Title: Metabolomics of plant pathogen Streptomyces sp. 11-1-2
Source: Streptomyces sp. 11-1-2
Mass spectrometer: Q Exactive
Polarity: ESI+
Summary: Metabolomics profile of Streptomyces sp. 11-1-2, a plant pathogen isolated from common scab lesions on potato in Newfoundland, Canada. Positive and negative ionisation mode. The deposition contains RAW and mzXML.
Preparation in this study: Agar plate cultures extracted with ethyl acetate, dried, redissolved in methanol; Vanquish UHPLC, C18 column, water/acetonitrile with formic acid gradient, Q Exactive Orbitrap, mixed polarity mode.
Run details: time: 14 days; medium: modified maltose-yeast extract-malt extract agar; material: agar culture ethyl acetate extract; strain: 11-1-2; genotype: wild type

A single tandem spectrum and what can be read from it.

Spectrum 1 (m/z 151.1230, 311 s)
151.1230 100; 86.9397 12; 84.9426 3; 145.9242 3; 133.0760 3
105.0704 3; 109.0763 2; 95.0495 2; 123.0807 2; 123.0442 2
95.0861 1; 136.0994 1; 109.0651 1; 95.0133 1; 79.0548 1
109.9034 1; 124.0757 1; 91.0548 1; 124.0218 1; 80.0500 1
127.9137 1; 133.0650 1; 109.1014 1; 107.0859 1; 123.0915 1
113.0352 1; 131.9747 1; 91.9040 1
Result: Tentative composition C9H15N2+. This spectrum alone may not be enough to confirm it.
